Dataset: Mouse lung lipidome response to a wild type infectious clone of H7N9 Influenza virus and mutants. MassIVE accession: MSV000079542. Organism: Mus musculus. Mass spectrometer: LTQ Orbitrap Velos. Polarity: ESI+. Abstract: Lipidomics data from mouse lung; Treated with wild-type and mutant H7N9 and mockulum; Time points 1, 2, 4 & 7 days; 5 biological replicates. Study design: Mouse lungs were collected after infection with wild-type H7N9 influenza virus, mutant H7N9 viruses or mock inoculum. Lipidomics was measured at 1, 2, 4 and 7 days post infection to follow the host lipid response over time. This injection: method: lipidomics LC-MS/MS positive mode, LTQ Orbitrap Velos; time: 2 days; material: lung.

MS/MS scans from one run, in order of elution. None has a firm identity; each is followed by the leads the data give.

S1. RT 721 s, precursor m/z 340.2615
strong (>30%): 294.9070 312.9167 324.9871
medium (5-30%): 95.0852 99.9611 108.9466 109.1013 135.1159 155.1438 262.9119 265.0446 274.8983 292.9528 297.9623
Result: Low-mass fragments fit 155.1438 C10H19O+, 109.1013 C8H13+, 95.0852 C7H11+.

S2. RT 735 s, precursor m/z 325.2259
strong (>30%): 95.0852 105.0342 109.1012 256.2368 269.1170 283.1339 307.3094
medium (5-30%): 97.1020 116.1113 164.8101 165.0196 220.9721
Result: Low-mass fragments fit 109.1012 C8H13+, 97.1020 C7H13+, 95.0852 C7H11+.

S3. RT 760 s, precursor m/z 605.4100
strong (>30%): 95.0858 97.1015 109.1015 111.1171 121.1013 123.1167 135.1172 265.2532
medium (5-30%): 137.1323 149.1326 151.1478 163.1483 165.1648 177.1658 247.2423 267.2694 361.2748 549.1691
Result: Low-mass fragments fit 165.1648 C12H21+, 163.1483 C12H19+, 151.1478 C11H19+, 149.1326 C11H17+, 137.1323 C10H17+, 135.1172 C10H15+, 123.1167 C9H15+, 121.1013 C9H13+, 111.1171 C8H15+, 109.1015 C8H13+, 97.1015 C7H13+, 95.0858 C7H11+.
